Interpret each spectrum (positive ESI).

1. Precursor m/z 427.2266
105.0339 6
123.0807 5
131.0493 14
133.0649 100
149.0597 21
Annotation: Candidate ion formulas, none certain: C29H31O3+ (89% of fragment height). Assuming C29H31O3+: fragments: 149.0597 C9H9O2+, 133.0649 C9H9O+, 131.0493 C9H7O+, 123.0807 C8H11O+, 105.0339 C7H5O+. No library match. Elutes at 10.4 min.

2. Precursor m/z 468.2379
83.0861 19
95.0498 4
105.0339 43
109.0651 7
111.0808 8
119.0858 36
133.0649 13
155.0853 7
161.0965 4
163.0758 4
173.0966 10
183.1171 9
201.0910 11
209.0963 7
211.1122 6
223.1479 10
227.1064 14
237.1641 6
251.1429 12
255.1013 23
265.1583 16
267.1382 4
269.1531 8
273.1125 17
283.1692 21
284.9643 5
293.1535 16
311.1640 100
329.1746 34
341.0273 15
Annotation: Best ion formula, uncertain: C27H34NO6+. (p = 0.67). Elutes at 10.2 min.
Peak formulas, by exact mass: 293.1535: C20H21O2+; 283.1692: C19H23O2+; 273.1125: C16H17O4+; 267.1382: C18H19O2+; 251.1429: C18H19O+; 237.1641: C18H21+; 227.1064: C15H15O2+; 223.1479: C17H19+; 211.1122: C15H15O+; 209.0963: C15H13O+; 201.0910: C13H13O2+; 183.1171: C14H15+; 173.0966: C12H13O+; 163.0758: C10H11O2+; 161.0965: C11H13O+; 155.0853: C12H11+; 133.0649: C9H9O+; 119.0858: C9H11+; 111.0808: C7H11O+; 109.0651: C7H9O+; 105.0339: C7H5O+; 95.0498: C6H7O+; 83.0861: C6H11+

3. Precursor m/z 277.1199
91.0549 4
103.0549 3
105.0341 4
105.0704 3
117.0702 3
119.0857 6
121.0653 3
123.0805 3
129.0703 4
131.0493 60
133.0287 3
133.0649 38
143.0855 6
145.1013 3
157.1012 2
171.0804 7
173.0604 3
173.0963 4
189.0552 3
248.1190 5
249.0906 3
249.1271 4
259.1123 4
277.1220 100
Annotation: Candidate ion formulas, none certain: C12H22O5P+ (75% of fragment height). Top candidate: [M+H]+ of C12H21O5P. Assuming C12H22O5P+: main product ions: 173.0963 C12H13O+, 173.0604 C11H9O2+, 171.0804 C12H11O+, 145.1013 C11H13+, 143.0855 C11H11+, 133.0649 C9H9O+, 133.0287 C8H5O2+, 131.0493 C9H7O+, 129.0703 C10H9+, 123.0805 C8H11O+, 121.0653 C8H9O+, 119.0857 C9H11+, 117.0702 C9H9+, 105.0704 C8H9+, 105.0341 C7H5O+, 103.0549 C8H7+, 91.0549 C7H7+. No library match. Elutes at 10.1 min.

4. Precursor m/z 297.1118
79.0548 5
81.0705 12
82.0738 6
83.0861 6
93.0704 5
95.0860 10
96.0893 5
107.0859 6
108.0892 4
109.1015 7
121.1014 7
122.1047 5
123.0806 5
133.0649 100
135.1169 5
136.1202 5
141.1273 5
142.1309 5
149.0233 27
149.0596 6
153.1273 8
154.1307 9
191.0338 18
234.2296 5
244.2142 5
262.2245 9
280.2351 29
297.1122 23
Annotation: Best ion formula, uncertain: C18H17O4+. (p = 0.84). Elutes at 10.2 min.
Peak formulas, by exact mass: 297.1122: C18H17O4+ (precursor); 191.0338: C10H7O4+; 149.0596: C9H9O2+; 149.0233: C8H5O3+; 133.0649: C9H9O+; 123.0806: C8H11O+; 107.0859: C8H11+; 95.0860: C7H11+; 93.0704: C7H9+; 83.0861: C6H11+; 81.0705: C6H9+; 79.0548: C6H7+

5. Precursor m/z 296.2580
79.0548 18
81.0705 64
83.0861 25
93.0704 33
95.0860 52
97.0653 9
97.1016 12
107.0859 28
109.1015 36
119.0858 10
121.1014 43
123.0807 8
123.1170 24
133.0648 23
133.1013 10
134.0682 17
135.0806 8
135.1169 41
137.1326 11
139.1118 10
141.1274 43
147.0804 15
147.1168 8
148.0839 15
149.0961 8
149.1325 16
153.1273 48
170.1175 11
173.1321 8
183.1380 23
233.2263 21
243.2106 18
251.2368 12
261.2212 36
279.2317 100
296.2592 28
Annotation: A weak lead: FA 18:2;O amide, C18H33NO2, [M+H]+. (p = 0.54). Elutes at 10.3 min.
Peak formulas, by exact mass: 296.2592: C18H34NO2+ (precursor); 279.2317: C18H31O2+ (loss of NH3); 261.2212: C18H29O+ (loss of H2O + NH3); 251.2368: C17H31O+ (loss of CH3NO); 243.2106: C18H27+ (loss of 2 H2O + NH3); 233.2263: C17H29+ (loss of CH5NO2); 183.1380: C11H19O2+; 170.1175: C9H16NO2+; 153.1273: C10H17O+; 149.1325: C11H17+; 149.0961: C10H13O+; 147.1168: C11H15+; 147.0804: C10H11O+; 141.1274: C9H17O+; 139.1118: C9H15O+; 137.1326: C10H17+; 135.1169: C10H15+; 135.0806: C9H11O+; 133.1013: C10H13+; 133.0648: C9H9O+; 123.1170: C9H15+; 123.0807: C8H11O+; 121.1014: C9H13+; 119.0858: C9H11+; 109.1015: C8H13+; 107.0859: C8H11+; 97.1016: C7H13+; 97.0653: C6H9O+; 95.0860: C7H11+; 93.0704: C7H9+; 83.0861: C6H11+; 81.0705: C6H9+; 79.0548: C6H7+

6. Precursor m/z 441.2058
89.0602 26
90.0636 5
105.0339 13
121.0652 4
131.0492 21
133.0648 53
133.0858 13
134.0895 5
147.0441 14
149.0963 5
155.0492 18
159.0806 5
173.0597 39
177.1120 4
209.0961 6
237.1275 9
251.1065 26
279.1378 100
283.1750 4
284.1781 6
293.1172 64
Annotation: Small ions: 159.0806 C11H11O+, 133.0858 C6H13O3+, 133.0648 C9H9O+, 131.0492 C9H7O+, 89.0602 C4H9O2+. Commonly read as 89.0602 (polyethylene glycol unit), though other structures fit. Formula: undetermined. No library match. Elutes at 10.2 min.

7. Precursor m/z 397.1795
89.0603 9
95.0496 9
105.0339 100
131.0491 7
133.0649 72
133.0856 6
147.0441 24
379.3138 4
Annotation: Candidate ion formulas, none certain: C27H25O3+ (80% of fragment height). Assuming C27H25O3+: assigned ions: 147.0441 C9H7O2+, 133.0649 C9H9O+, 131.0491 C9H7O+, 105.0339 C7H5O+, 95.0496 C6H7O+. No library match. Elutes at 10.2 min.

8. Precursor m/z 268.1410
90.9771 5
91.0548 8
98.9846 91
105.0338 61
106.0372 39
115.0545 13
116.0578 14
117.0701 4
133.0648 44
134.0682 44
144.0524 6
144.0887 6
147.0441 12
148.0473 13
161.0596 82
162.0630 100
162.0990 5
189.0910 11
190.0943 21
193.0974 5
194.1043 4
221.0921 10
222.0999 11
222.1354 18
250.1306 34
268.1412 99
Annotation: Ion formula C18H19O2+; adduct and structure open. The selected precursor is its M+1 isotope peak. Elutes at 10.2 min.

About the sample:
Source given for the study: environmental samples
Instrument: Q Exactive
Preparation in this study: XAD resin in situ extraction of marine sediment; methanol elution; LC-MS/MS on Q Exactive.
Material: marine sediment
Extract: XAD resin in situ extraction
Study: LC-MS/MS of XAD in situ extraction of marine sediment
